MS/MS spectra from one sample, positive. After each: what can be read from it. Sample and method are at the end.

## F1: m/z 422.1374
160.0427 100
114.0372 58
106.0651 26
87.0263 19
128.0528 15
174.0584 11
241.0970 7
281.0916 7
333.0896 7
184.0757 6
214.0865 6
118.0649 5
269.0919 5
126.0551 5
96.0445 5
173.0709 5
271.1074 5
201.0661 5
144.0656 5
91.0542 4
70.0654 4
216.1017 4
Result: Ranked ion formulas (unconfirmed): C19H24N3O6S+ (100% of fragment height). If right, neutral C19H23N3O6S, [M+H]+. If C19H24N3O6S+: fragment formulas: 333.0896 C16H17N2O4S+, 281.0916 C16H13N2O3+, 271.1074 C15H15N2O3+, 269.0919 C15H13N2O3+, 241.0970 C14H13N2O2+, 216.1017 C13H14NO2+, 201.0661 C11H9N2O2+, 174.0584 C7H12NO2S+, 173.0709 C10H9N2O+, 160.0427 C6H10NO2S+, 144.0656 C6H10NO3+, 128.0528 C6H10NS+, 126.0551 C6H8NO2+, 118.0649 C8H8N+, 114.0372 C5H8NS+, 106.0651 C7H8N+, 96.0445 C5H6NO+, 91.0542 C7H7+, 87.0263 C4H7S+, 70.0654 C4H8N+. Elutes at 9.1 min.

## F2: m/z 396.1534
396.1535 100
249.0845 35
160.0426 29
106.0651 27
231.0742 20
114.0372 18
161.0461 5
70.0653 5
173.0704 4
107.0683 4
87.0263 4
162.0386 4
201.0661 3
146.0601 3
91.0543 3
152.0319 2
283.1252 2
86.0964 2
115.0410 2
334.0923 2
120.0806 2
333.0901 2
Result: Small ions: 120.0806 C8H10N+, 106.0651 C7H8N+, 91.0543 C7H7+, 86.0964 C5H12N+, 70.0653 C4H8N+. Elutes at 9.2 min.

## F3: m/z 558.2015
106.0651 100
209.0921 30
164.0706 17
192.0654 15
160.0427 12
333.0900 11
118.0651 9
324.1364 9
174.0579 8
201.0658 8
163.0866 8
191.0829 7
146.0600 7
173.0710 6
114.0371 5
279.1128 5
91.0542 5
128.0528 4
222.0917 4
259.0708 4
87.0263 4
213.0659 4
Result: C26H32N5O7S+; most likely C26H31N5O7S as [M+H]+. No structure assigned. Estimated probability 0.86. Elutes at 9.3 min.
Peak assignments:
- 91.0542 = C7H7+
- 106.0651 = C7H8N+
- 114.0371 = C5H8NS+
- 118.0651 = C8H8N+
- 128.0528 = C6H10NS+
- 146.0600 = C9H8NO+
- 160.0427 = C6H10NO2S+
- 163.0866 = C9H11N2O+
- 164.0706 = C9H10NO2+
- 173.0710 = C10H9N2O+
- 174.0579 = C7H12NO2S+
- 192.0654 = C10H10NO3+
- 209.0921 = C10H13N2O3+
- 222.0917 = C15H12NO+
- 324.1364 = C15H22N3O3S+
Chance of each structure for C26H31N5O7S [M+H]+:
- 20% CC1(C)SC(C(NC(=O)C(N)c2ccccc2)C(=O)NC(C(=O)NCC(=O)O)c2ccccc2)NC1C(=O)O (in silico)
- 80% other

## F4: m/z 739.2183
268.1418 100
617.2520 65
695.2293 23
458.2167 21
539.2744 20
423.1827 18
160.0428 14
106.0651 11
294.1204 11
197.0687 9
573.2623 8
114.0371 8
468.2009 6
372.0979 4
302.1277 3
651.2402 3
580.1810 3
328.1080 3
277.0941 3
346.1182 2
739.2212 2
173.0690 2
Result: C32H40N6NaO9S2+; most likely C32H40N6O9S2 as [M+Na]+. No structure assigned. Likely class: Carboxylic acids and derivatives. Another ion of the same compound would help confirm this. Estimated probability 0.83. Elutes at 9.3 min.
Peak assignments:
- 106.0651 = C7H8N+
- 114.0371 = C5H8NS+
- 160.0428 = C6H10NO2S+
- 197.0687 = C10H10N2NaO+
- 268.1418 = C14H19N3NaO+
- 617.2520 = C30H38N6NaO5S+ (C2H2O4S lost)
- 695.2293 = C31H40N6NaO7S2+ (CO2 lost)
- 739.2212 = C32H40N6NaO9S2+ (precursor)

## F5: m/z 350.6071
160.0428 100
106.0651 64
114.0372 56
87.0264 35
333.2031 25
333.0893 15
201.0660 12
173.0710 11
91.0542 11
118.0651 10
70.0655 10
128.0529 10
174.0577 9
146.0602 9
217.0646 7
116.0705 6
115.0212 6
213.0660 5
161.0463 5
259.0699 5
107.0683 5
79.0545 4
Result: Small ions: 118.0651 C8H8N+, 116.0705 C5H10NO2+, 106.0651 C7H8N+, 91.0542 C7H7+, 70.0655 C4H8N+. Elutes at 9.3 min.

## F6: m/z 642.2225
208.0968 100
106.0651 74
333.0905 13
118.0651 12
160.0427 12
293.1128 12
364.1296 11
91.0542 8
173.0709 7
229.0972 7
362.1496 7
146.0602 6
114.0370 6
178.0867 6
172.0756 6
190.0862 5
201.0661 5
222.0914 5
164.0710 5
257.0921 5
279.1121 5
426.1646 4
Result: Small ions: 118.0651 C8H8N+, 106.0651 C7H8N+, 91.0542 C7H7+. Elutes at 9.4 min.

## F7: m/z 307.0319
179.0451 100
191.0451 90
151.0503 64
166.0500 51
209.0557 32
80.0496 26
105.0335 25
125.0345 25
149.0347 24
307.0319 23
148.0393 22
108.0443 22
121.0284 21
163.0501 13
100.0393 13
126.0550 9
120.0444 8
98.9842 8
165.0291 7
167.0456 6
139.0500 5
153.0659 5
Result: C9H12N2O8P+; most likely C9H11N2O8P as [M+H]+. No structure assigned. Estimated probability 0.78. Elutes at 9.4 min.
Peak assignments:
- 80.0496 = C5H6N+
- 98.9842 = H4O4P+
- 100.0393 = C4H6NO2+
- 105.0335 = C7H5O+
- 108.0443 = C6H6NO+ (C3H6NO7P lost)
- 120.0444 = C7H6NO+ (C2H6NO7P lost)
- 121.0284 = C7H5O2+ (C2H7N2O6P lost)
- 125.0345 = C5H5N2O2+ (C4H7O6P lost)
- 126.0550 = C6H8NO2+ (C3H4NO6P lost)
- 139.0500 = C6H7N2O2+ (C3H5O6P lost)
- 148.0393 = C8H6NO2+ (CH6NO6P lost)
- 149.0347 = C7H5N2O2+ (C2H7O6P lost)
- 151.0503 = C7H7N2O2+ (C2H5O6P lost)
- 153.0659 = C7H9N2O2+ (C2H3O6P lost)
- 163.0501 = C8H7N2O2+ (CH5O6P lost)
- 165.0291 = C7H5N2O3+ (C2H7O5P lost)
- 166.0500 = C8H8NO3+ (CH4NO5P lost)
- 167.0456 = C7H7N2O3+ (C2H5O5P lost)
- 179.0451 = C8H7N2O3+ (CH5O5P lost)
- 209.0557 = C9H9N2O4+ (H3PO4 lost)
- 307.0319 = C9H12N2O8P+ (precursor)
Chance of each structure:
- 8% O=c1[nH]cc(C2OC(CO)C3OP(=O)(O)OC23)c(=O)[nH]1 as [M+H]+
- 4% O=c1[nH]cc(C2OC(CO)C(OP(=O)(O)O)C2O)c(=O)[nH]1 as [M+H-H2O]+
- 88% other

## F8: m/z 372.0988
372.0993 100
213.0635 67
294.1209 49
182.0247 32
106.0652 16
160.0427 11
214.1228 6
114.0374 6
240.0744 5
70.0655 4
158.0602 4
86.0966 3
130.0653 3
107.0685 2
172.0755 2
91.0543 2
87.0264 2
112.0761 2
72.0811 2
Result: [M+Na]+ of C16H19N3O4S; a weak lead is Ampicillin, CC1(C)SC2C(NC(=O)C(N)c3ccccc3)C(=O)N2C1C(=O)O or something close to it. Likely class: Peptidomimetics. Estimated probability 0.64. Elutes at 9.5 min.
Peak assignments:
- 70.0655 = C4H8N+
- 86.0966 = C5H12N+
- 106.0652 = C7H8N+
- 114.0374 = C5H8NS+
- 160.0427 = C6H10NO2S+
- 182.0247 = C6H9NNaO2S+ (C10H10N2O2 lost)
- 213.0635 = C10H10N2NaO2+ (C6H9NO2S lost)
- 214.1228 = C14H16NO+ (C2H3N2NaO3S lost)
- 240.0744 = C11H11N3NaO2+ (C5H8O2S lost)
- 294.1209 = C15H17N3NaO2+ (CH2O2S lost)
- 372.0993 = C16H19N3NaO4S+ (precursor)
Chance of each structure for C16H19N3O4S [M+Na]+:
- 15% CC1(C)SC(C2NC(=O)C(c3ccccc3)NC2=O)NC1C(=O)O
- 10% Ampicillin, CC1(C)SC2C(NC(=O)C(N)c3ccccc3)C(=O)N2C1C(=O)O
- 75% other

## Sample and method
Organism or sample type: Ampelomyces
Acquired on: Q Exactive
Study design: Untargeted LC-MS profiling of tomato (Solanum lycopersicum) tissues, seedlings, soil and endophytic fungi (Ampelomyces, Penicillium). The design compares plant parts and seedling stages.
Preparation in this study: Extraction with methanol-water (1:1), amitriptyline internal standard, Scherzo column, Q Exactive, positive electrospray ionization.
Material: fungal Filtrate
Method: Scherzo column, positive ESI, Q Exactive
Extract: methanol-water (1:1)
Study: Tomato Endophyte Positive Mode
Keywords: Tomato, Endophyte
Repository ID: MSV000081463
